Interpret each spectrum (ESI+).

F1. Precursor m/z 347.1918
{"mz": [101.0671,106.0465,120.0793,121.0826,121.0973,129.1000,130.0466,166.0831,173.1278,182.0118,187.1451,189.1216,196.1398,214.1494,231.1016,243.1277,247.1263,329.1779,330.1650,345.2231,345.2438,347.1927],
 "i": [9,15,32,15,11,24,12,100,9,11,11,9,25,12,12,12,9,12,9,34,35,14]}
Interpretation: Tentative composition C14H27N4O6+. Retention 1.1 min.

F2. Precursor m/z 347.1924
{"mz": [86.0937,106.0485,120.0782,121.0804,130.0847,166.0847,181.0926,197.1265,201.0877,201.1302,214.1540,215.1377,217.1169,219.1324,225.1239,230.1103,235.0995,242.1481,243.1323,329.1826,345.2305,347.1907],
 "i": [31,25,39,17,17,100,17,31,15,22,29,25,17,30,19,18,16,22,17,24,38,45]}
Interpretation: Tentative composition C14H27N4O6+. A better scan would help confirm this. Confidence 0.77. Retention 1.1 min.
Peak assignments: m/z 347.1907 C14H27N4O6+ precursor; m/z 243.1323 C11H19N2O4+; m/z 242.1481 C11H20N3O3+; m/z 219.1324 C9H19N2O4+; m/z 217.1169 C9H17N2O4+; m/z 215.1377 C10H19N2O3+; m/z 214.1540 C10H20N3O2+; m/z 181.0926 C4H13N4O4+; m/z 166.0847 C9H12NO2+
Structure candidates for C14H26N4O6 [M+H]+, most likely first: Ser-Ile-Gln, CCC(C)C(NC(=O)C(N)CO)C(=O)NC(CCC(N)=O)C(=O)O (5%); Leu-Ser-Gln, CC(C)CC(N)C(=O)NC(CO)C(=O)NC(CCC(N)=O)C(=O)O (4%); Ser-Leu-Gln, CC(C)CC(NC(=O)C(N)CO)C(=O)NC(CCC(N)=O)C(=O)O (4%); CC(C)CC(NC(=O)C(N)CO)C(=O)NC(CCC(=O)O)C(N)=O (in silico) (3%); none of these (84%)

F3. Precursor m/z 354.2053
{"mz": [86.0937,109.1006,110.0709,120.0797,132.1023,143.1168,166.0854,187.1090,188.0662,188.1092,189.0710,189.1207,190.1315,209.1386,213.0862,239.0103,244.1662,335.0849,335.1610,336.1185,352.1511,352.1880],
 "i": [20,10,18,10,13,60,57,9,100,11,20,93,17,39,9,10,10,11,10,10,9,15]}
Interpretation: By mass alone: 120.0797 C8H10N+, 110.0709 C5H8N3+, 109.1006 C8H13+. Commonly read as 110.0709 (histidine immonium), though other structures fit. Retention 1.2 min.

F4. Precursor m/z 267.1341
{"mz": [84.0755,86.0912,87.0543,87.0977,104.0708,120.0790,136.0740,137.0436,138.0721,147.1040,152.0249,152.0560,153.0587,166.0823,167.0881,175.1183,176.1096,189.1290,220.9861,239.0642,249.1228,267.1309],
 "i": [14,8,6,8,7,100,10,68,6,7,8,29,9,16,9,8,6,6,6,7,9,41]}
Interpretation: Tentative composition C13H19N2O4+. A better scan would help confirm this. Retention 1.2 min.

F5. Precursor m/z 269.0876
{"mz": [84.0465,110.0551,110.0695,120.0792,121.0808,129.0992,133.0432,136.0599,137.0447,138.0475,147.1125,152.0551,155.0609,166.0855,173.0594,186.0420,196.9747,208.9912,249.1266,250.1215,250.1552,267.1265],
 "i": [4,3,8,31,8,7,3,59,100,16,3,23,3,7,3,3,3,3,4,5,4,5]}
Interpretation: C10H13N4O5+; most likely C10H12N4O5 as [M+H]+. No structure assigned. A better scan would help confirm this. Confidence 0.72. Retention 1.1 min.
Peak assignments: m/z 166.0855 C9H12NO2+; m/z 152.0551 C4H10NO5+; m/z 137.0447 C5H5N4O+; m/z 136.0599 C4H10NO4+
Structure candidates for C10H12N4O5 [M+H]+, most likely first: Allopurinol riboside, OCC1OC(n2ncc3c(O)ncnc32)C(O)C1O (7%); Inosine, O=c1nc[nH]c2c1ncn2C1OC(CO)C(O)C1O (6%); none of these (87%)

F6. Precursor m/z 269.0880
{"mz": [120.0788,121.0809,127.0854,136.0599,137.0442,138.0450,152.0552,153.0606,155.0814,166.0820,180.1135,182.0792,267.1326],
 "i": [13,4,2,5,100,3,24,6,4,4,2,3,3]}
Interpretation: [M+H]+ of C10H12N4O5, probably Inosine, O=c1nc[nH]c2c1ncn2C1OC(CO)C(O)C1O. Class: Purine nucleosides. Confidence 0.70. Retention 1.1 min.
Peak assignments: m/z 152.0552 C4H10NO5+; m/z 136.0599 C4H10NO4+
Structure candidates for C10H12N4O5 [M+H]+, most likely first: Inosine, O=c1nc[nH]c2c1ncn2C1OC(CO)C(O)C1O (70%); Allopurinol riboside, OCC1OC(n2ncc3c(O)ncnc32)C(O)C1O (11%); none of these (19%)

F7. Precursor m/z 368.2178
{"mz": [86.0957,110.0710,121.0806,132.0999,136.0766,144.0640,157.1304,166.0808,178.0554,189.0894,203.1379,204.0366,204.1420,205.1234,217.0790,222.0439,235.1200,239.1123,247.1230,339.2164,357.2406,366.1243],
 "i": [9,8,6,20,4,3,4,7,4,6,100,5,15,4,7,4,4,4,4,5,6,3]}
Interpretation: By mass alone: 110.0710 C5H8N3+, 86.0957 C5H12N+. Retention 1.2 min.

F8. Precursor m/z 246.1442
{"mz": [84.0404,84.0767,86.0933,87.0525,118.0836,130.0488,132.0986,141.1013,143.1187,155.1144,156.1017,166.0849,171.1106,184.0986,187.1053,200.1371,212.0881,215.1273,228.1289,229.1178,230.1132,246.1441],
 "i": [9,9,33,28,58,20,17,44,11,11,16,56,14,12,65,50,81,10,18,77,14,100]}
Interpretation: Tentative composition C10H20N3O4+. A better scan would help confirm this. Retention 1.1 min.

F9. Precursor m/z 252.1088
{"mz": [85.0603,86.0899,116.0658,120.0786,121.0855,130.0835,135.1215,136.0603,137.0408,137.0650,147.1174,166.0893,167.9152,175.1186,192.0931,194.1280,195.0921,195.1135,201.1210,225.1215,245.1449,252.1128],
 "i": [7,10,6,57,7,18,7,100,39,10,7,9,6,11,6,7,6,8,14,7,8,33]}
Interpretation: Tentative composition C10H14N5O3+. Retention 1.1 min.

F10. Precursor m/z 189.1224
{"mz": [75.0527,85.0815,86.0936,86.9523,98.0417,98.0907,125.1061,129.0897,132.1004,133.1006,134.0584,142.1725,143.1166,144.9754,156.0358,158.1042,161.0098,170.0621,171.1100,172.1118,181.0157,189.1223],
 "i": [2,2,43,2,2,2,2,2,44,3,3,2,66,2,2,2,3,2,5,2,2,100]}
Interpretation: Likely Gly-Leu, CC(C)CC(NC(=O)CN)C(=O)O or a close isomer (C8H16N2O3, [M+H]+). Class: Carboxylic acids and derivatives. A better scan would help confirm this. Confidence 0.71. Retention 1.1 min.
Peak assignments: m/z 189.1223 C8H17N2O3+ precursor; m/z 143.1166 C7H15N2O+; m/z 132.1004 C6H14NO2+
Structure candidates for C8H16N2O3 [M+H]+, most likely first: Gly-Leu, CC(C)CC(NC(=O)CN)C(=O)O (71%); Gly-Ile, CCC(C)C(NC(=O)CN)C(=O)O (3%); none of these (26%)

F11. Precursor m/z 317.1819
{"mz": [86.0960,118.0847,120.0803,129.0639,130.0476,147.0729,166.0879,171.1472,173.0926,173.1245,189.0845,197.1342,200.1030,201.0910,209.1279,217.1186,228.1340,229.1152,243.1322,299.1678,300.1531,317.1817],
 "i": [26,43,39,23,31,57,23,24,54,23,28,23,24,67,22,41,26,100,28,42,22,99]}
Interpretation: Tentative composition C13H25N4O5+. A better scan would help confirm this. Retention 1.2 min.

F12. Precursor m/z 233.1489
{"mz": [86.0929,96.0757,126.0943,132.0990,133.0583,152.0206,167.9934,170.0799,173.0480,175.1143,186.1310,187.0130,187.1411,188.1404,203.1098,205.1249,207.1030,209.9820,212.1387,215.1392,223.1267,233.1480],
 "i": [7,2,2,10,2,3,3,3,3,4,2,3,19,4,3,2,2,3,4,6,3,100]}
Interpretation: Tentative composition C10H21N2O4+. Retention 1.1 min.

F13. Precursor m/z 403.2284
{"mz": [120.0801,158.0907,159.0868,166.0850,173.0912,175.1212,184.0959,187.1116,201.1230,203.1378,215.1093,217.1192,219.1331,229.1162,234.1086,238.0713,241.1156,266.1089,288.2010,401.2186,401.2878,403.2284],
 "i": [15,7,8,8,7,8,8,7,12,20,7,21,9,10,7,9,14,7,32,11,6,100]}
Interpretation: By mass alone: 173.0912 C7H13N2O3+, 120.0801 C8H10N+. Commonly read as 120.0801 (phenylalanine immonium), though other structures fit. Retention 1.1 min.

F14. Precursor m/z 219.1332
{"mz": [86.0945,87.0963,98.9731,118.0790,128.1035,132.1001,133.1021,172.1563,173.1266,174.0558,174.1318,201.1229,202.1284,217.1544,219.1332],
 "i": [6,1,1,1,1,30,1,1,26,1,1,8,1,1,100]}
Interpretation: Tentative composition C9H19N2O4+. A better scan would help confirm this. Retention 1.1 min.

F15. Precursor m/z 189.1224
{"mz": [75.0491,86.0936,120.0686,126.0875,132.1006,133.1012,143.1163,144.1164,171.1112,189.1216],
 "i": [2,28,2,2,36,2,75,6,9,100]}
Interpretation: The ion is C8H17N2O3+. A better scan would help confirm this. Retention 1.1 min.

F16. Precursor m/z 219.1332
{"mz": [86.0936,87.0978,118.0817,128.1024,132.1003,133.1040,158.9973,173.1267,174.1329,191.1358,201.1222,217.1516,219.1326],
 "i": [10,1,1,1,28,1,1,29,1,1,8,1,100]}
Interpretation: C9H19N2O4+; most likely C9H18N2O4 as [M+H]+. No structure assigned. Class: Carboxylic acids and derivatives. A better scan would help confirm this. Confidence 0.81. Retention 1.1 min.
Peak assignments: m/z 219.1326 C9H19N2O4+ precursor; m/z 201.1222 C9H17N2O3+; m/z 173.1267 C8H17N2O2+
Structure candidates for C9H18N2O4 [M+H]+, most likely first: Serylleucine, CC(C)CC(NC(=O)C(N)CO)C(=O)O (28%); Ser-Ile, CCC(C)C(NC(=O)C(N)CO)C(=O)O (7%); none of these (65%)

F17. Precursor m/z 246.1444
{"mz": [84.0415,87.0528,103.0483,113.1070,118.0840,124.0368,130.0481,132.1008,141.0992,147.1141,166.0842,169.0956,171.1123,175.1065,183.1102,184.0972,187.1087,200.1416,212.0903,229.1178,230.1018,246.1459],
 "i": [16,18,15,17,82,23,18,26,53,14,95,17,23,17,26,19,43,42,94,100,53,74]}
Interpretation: Losses from the precursor: NH3 to 229.1178, C2H5NO2 to 171.1123. By mass alone: 171.1123 C8H15N2O2+, 113.1070 C6H13N2+. Retention 1.1 min.

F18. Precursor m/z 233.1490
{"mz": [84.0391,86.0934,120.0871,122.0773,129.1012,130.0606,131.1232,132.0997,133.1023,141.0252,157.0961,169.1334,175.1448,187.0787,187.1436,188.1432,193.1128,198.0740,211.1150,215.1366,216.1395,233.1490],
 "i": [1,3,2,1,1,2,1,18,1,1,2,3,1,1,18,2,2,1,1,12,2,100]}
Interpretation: C10H21N2O4+; most likely C10H20N2O4 as [M+H]+. No structure assigned. Retention 1.2 min.

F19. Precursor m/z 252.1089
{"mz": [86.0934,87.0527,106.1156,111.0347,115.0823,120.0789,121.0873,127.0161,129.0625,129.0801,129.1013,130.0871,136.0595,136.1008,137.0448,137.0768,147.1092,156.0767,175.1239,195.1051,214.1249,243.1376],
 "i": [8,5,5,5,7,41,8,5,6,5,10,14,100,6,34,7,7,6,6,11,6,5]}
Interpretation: Tentative composition C10H14N5O3+. Retention 1.1 min.

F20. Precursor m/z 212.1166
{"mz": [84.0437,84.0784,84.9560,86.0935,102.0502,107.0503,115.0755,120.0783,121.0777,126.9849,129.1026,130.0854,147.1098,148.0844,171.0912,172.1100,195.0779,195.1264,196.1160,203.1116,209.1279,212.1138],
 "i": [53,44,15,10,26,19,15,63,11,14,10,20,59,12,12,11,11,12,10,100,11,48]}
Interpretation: By mass alone: 171.0912 C11H11N2+. Retention 1.2 min.

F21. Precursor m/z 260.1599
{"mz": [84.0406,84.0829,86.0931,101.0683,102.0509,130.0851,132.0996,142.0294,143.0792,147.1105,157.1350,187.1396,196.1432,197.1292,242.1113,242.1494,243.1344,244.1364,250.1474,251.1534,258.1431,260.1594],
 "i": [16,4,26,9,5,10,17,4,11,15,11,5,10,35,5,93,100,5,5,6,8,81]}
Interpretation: The ion is C11H22N3O4+. A better scan would help confirm this. Retention 1.1 min.

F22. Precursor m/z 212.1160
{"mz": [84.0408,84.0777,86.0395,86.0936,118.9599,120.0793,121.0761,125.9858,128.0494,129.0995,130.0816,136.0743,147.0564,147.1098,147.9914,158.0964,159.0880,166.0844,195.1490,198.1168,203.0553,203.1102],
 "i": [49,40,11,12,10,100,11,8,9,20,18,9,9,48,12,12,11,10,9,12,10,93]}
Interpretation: By mass alone: 158.0964 C11H12N+, 121.0761 C7H9N2+. Retention 1.1 min.

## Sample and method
Source: Mus musculus
MS platform: maXis
Preparation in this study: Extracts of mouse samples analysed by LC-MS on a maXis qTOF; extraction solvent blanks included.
Run details: genotype: Iga knockout; model: MUP-uPA
Study: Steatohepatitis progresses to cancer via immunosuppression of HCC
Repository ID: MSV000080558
